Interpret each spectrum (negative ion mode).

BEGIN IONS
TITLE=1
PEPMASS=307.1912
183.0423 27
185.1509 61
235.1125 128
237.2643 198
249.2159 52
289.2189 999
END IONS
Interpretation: Best ion formula, uncertain: C18H27O4-. A better scan would help confirm this. Some main peaks are unassigned, so the spectrum may be mixed. Retention 4151 s. CE 35.

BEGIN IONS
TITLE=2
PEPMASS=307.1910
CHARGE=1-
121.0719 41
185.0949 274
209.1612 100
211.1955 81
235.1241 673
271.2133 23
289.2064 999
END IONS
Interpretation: Best ion formula, uncertain: C18H27O4-. Some main peaks are unassigned, so the spectrum may be mixed. Retention 4182 s. CE 35.

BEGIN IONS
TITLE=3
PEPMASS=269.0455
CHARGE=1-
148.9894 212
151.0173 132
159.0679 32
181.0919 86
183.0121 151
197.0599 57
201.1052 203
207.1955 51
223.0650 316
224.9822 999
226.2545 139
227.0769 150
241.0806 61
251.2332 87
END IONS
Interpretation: The ion is C15H9O5-. A better scan would help confirm this. Retention 3773 s. CE 35.

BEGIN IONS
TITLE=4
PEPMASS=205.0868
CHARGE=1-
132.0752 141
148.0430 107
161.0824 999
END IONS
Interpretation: Best ion formula, uncertain: C12H13O3-. A better scan would help confirm this. Some main peaks are unassigned, so the spectrum may be mixed. Retention 4052 s. CE 35.

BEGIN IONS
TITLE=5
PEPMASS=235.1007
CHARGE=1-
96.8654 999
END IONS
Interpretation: Best ion formula, uncertain: C10H19O4S-. A better scan would help confirm this. Some main peaks are unassigned, so the spectrum may be mixed. Retention 3879 s. CE 35.

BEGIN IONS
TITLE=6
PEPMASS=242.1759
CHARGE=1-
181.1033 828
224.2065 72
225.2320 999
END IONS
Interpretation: Best ion formula, uncertain: C13H24NO3-. Some main peaks are unassigned, so the spectrum may be mixed. Retention 3756 s. CE 35.

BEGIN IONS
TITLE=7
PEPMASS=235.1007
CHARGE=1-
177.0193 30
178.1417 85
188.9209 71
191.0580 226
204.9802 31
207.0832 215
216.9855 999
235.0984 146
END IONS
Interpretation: Best ion formula, uncertain: C10H19O4S-. A better scan would help confirm this. Some main peaks are unassigned, so the spectrum may be mixed. Retention 3869 s. CE 35.

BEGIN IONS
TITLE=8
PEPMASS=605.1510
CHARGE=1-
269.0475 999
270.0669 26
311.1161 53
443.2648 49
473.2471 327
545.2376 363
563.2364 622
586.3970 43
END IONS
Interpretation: Best ion formula, uncertain: C28H29O15-. A better scan would help confirm this. Some main peaks are unassigned, so the spectrum may be mixed. Retention 4071 s. CE 35.

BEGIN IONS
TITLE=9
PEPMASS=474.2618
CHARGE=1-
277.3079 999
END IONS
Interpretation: The ion is C23H41NO7P-. A better scan would help confirm this. Some main peaks are unassigned, so the spectrum may be mixed. Retention 4418 s. CE 35.

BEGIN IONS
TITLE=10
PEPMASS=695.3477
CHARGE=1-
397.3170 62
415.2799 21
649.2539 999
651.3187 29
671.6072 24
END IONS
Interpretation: Best ion formula, uncertain: C32H55O16-. A better scan would help confirm this. Some main peaks are unassigned, so the spectrum may be mixed. Retention 4127 s. CE 35.

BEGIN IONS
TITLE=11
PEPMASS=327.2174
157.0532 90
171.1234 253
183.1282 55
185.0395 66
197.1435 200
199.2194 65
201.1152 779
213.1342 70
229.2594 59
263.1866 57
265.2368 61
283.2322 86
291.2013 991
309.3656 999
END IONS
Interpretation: Best ion formula, uncertain: C18H31O5-. Some main peaks are unassigned, so the spectrum may be mixed. Retention 4063 s. CE 35.

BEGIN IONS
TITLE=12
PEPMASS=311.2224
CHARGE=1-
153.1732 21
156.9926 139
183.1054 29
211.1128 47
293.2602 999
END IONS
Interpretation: Best ion formula, uncertain: C18H31O4-. Some main peaks are unassigned, so the spectrum may be mixed. Retention 4227 s. CE 35.

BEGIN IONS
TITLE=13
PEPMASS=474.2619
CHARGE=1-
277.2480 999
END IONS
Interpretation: The ion is C23H41NO7P-. A better scan would help confirm this. Retention 4426 s. CE 35.

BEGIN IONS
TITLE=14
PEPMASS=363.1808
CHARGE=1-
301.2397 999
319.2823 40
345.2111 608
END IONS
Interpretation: Best ion formula, uncertain: C20H27O6-. A better scan would help confirm this. Some main peaks are unassigned, so the spectrum may be mixed. Retention 3821 s. CE 35.

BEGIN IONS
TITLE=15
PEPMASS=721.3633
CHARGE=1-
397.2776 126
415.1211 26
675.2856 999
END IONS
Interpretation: Best ion formula, uncertain: C34H57O16-. A better scan would help confirm this. Some main peaks are unassigned, so the spectrum may be mixed. Retention 4380 s. CE 35.

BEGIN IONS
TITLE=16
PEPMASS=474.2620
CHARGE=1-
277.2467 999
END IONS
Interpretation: The ion is C23H41NO7P-. A better scan would help confirm this. Retention 4424 s. CE 35.

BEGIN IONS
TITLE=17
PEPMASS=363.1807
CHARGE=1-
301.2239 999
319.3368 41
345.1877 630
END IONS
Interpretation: Best ion formula, uncertain: C20H27O6-. A better scan would help confirm this. Some main peaks are unassigned, so the spectrum may be mixed. Retention 3823 s. CE 35.

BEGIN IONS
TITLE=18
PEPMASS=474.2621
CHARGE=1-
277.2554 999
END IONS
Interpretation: The ion is C23H41NO7P-. A better scan would help confirm this. Retention 4431 s. CE 35.

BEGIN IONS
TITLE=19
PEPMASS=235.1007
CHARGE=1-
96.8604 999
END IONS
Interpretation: Best ion formula, uncertain: C10H19O4S-. A better scan would help confirm this. Some main peaks are unassigned, so the spectrum may be mixed. Retention 3874 s. CE 35.

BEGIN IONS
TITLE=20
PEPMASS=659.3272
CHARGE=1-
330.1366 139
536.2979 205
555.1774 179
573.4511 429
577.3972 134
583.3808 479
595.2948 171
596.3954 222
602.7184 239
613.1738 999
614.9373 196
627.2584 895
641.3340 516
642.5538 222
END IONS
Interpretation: Best ion formula, uncertain: C32H51O14-. Some main peaks are unassigned, so the spectrum may be mixed. Retention 4170 s. CE 35.

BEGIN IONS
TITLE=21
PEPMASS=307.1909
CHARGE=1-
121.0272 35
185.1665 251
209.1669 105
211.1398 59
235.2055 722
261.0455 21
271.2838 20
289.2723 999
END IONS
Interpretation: Best ion formula, uncertain: C18H27O4-. A better scan would help confirm this. Some main peaks are unassigned, so the spectrum may be mixed. Retention 4222 s. CE 35.

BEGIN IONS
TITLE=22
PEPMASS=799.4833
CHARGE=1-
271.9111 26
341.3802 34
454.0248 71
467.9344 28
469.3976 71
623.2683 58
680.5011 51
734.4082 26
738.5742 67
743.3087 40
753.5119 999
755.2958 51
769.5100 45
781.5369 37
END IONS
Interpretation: Best ion formula, uncertain: C42H71O14-. Some main peaks are unassigned, so the spectrum may be mixed. Retention 4346 s. CE 35.

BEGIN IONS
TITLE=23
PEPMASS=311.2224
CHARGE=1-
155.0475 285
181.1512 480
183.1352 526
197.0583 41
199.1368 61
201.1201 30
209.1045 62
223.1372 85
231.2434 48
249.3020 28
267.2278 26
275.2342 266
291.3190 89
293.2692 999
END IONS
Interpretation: Best ion formula, uncertain: C18H31O4-. Some main peaks are unassigned, so the spectrum may be mixed. Retention 4465 s. CE 35.

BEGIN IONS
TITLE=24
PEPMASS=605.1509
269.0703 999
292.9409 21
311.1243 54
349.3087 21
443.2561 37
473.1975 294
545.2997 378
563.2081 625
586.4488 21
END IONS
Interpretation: Best ion formula, uncertain: C28H29O15-. A better scan would help confirm this. Some main peaks are unassigned, so the spectrum may be mixed. Retention 3865 s. CE 35.

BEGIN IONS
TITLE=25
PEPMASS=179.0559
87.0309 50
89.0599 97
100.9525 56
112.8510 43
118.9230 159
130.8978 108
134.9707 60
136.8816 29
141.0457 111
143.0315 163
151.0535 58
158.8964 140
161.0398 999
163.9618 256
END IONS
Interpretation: Best ion formula, uncertain: C6H11O6-. Some main peaks are unassigned, so the spectrum may be mixed. Retention 4074 s. CE 35.

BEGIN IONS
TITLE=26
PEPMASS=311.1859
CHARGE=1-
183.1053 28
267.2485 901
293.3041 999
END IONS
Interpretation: Best ion formula, uncertain: C17H27O5-. A better scan would help confirm this. Some main peaks are unassigned, so the spectrum may be mixed. Retention 4272 s. CE 35.

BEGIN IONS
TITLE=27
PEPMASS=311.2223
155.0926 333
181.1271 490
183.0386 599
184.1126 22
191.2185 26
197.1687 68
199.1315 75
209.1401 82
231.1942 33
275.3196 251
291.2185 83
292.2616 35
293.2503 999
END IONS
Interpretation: Best ion formula, uncertain: C18H31O4-. A better scan would help confirm this. Some main peaks are unassigned, so the spectrum may be mixed. Retention 4404 s. CE 35.

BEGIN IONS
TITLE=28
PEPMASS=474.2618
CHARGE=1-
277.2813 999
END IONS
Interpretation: The ion is C23H41NO7P-. A better scan would help confirm this. Retention 4421 s. CE 35.

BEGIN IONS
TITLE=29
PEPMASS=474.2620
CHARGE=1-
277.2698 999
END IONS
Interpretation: The ion is C23H41NO7P-. A better scan would help confirm this. Some main peaks are unassigned, so the spectrum may be mixed. Retention 4429 s. CE 35.

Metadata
Listed for the study as a whole: Petroselinum crispum, blank sample
Mass spectrometer: LTQ-FT (Thermo Fisher Scientific)
This injection: cultivar: Paramount; tissue: shoot; organism: Petroselinum crispum; treatment: cultivation shelf grown
Study: LC-MS analysis of parsley
Accession: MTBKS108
